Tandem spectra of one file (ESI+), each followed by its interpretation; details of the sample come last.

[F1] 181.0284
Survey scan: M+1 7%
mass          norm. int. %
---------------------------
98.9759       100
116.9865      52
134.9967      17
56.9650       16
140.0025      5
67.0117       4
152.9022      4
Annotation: Likely inorganic or metal-containing ion. Retention 10.1 min. Collision energy 35.

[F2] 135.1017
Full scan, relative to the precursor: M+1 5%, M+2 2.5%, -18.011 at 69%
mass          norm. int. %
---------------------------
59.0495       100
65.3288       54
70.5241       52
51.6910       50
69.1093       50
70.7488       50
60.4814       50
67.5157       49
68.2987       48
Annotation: Composition C6H15O3+; not identified further. A better scan would help confirm this. Some main peaks are unassigned, so the spectrum may be mixed. Retention 10.1 min. Collision energy 35.

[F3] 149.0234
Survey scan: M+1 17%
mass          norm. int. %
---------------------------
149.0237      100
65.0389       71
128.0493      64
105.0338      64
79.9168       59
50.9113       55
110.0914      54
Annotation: Composition C8H5O3+; not identified further. Retention 10.1 min. Collision energy 35.

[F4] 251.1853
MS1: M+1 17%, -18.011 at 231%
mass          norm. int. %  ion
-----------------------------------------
59.0495       100           C3H7O+
57.0338       17            C3H5O+
94.9299       13
176.8759      12
205.1264      6
117.0914      6             C6H13O2+
83.0058       6
63.0768       5
249.3070      5
140.0085      5
Annotation: Tentatively Tetrapropylene glycol, CC(O)COC(C)COC(C)COC(C)CO (C12H26O5, [M+H]+). A better scan would help confirm this. Retention 10.2 min. Collision energy 35.
Candidates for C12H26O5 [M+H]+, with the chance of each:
  Tetrapropylene glycol, CC(O)COC(C)COC(C)COC(C)CO (59%)
  CC(O)COC(C)COCC(C)OCC(C)O (5%)
  none of these (36%)

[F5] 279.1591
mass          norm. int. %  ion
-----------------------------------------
149.0240      100           C8H5O3+
59.0495       43            C3H7O+
57.0703       25            C4H9+
103.0759      25            C5H11O2+
71.0859       15            C5H11+
219.0577      13
201.0473      8
85.1015       8             C6H13+
121.0289      6             C7H5O2+
104.0791      6
121.0863      5             C5H13O3+
60.0529       4
72.0890       3
163.1820      2
79.0319       2
173.0075      2
199.0337      2
Annotation: Ion C16H23O4+, likely [M+H]+ of C16H22O4; structure open. Likely class: Benzene and substituted derivatives. The spectrum may be mixed. Retention 10.2 min. Collision energy 35.
Candidates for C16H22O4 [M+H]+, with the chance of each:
  Diisobutyl phthalate, CC(C)COC(=O)c1ccccc1C(=O)OCC(C)C (19%)
  Octyl hydrogen phthalate, CCCCCCCCOC(=O)c1ccccc1C(=O)O (7%)
  Dibutyl phthalate, CCCCOC(=O)c1ccccc1C(=O)OCCCC (7%)
  none of these (67%)

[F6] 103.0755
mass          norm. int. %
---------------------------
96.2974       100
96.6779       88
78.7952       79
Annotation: Composition C5H11O2+; not identified further. A better scan would help confirm this. Some main peaks are unassigned, so the spectrum may be mixed. Retention 10.2 min. Collision energy 35.

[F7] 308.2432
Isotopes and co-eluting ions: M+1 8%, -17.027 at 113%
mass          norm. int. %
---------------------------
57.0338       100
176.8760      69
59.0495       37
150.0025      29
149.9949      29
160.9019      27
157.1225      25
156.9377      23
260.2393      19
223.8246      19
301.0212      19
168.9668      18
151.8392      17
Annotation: Ion formula probably C15H34NO5+. Another ion of the same compound would help confirm this. Some main peaks are unassigned, so the spectrum may be mixed. Retention 10.2 min. Collision energy 35.

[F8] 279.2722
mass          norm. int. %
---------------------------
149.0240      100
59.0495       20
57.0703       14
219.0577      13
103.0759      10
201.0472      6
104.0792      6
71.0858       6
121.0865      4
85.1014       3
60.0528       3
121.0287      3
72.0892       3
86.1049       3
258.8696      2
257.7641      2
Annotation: Composition C15H36NO3+; not identified further. What was isolated is the M+1 isotope of that ion. The spectrum may be mixed. Retention 10.1 min. Collision energy 35.

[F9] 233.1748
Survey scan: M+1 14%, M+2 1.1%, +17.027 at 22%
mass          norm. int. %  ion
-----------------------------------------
57.0339       100           C3H5O+
59.0495       39            C3H7O+
76.0868       8
198.2304      8
95.0514       8
118.8411      7
120.0088      7
198.1834      7
Annotation: Ion formula probably C12H25O4+. Retention 10.1 min. Collision energy 35.
Candidates, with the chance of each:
  Tetrapropylene glycol, CC(O)COC(C)COC(C)COC(C)CO as [M+H-H2O]+ (4%)
  3-[3-(3-prop-2-enoxypropoxy)propoxy]propan-1-ol, C=CCOCCCOCCCOCCCO as [M+H]+ (3%)
  CC=COC(C)COCC(C)OCC(C)O as [M+H]+ (in silico) (3%)
  none of these (90%)

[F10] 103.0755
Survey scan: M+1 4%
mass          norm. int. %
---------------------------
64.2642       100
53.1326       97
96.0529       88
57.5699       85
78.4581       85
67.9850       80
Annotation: Ion formula probably C5H11O2+. A better scan would help confirm this. Some main peaks are unassigned, so the spectrum may be mixed. Retention 10.1 min. Collision energy 35.

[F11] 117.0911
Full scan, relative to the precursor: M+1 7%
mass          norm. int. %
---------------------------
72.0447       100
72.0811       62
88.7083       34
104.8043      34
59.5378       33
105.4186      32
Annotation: Ion C6H13O2+, likely [M+H]+ of C6H12O2; structure open. Some main peaks are unassigned, so the spectrum may be mixed. Retention 10.2 min. Collision energy 35.

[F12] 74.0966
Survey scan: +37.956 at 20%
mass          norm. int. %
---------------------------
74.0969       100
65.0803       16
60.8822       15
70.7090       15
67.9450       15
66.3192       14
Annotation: Composition C4H12N+; not identified further. A better scan would help confirm this. Retention 10.2 min. Collision energy 35.

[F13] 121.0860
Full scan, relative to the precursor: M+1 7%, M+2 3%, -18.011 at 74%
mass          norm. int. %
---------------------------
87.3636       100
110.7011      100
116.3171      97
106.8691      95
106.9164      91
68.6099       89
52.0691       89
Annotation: Ion formula probably C5H13O3+. Some main peaks are unassigned, so the spectrum may be mixed. Retention 10.1 min. Collision energy 35.

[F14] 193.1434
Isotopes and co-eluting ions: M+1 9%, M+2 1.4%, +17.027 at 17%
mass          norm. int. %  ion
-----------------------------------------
59.0495       100           C3H7O+
57.0338       7             C3H5O+
141.1617      4
94.3774       3
77.4918       3
57.1391       3
Annotation: Composition C9H21O4+; not identified further. Retention 10.2 min. Collision energy 35.
Candidates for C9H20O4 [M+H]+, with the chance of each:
  2-[2-(2-hydroxypropoxy)propoxy]propan-1-ol, CC(O)COC(C)COC(C)CO (30%)
  CC(CO)OCCCOCCCO (in silico) (3%)
  none of these (67%)

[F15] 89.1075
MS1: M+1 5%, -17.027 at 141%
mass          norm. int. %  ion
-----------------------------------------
72.0812       100           C4H10N+ loss of NH3
52.5357       4
65.2826       4
54.3411       4
56.3530       4
65.9755       3
57.7946       3
83.3233       3
53.1760       3
58.6991       3
Annotation: Ion C4H13N2+, likely [M+H]+ of C4H12N2; structure open. Likely class: Organonitrogen compounds. A better scan would help confirm this. Retention 10.1 min. Collision energy 35.
Candidates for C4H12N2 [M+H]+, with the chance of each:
  Putrescine, NCCCCN (32%)
  1,1-Dimethylethylenediamine, CN(C)CCN (5%)
  N-Ethylethylenediamine, CCNCCN (4%)
  none of these (59%)

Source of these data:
Sample origin: Vibrio cholerae
MS platform: Thermo Fusion Orbitrap
Strain: N16961 background
Material: bacterial cells
Method: hilic pos
Run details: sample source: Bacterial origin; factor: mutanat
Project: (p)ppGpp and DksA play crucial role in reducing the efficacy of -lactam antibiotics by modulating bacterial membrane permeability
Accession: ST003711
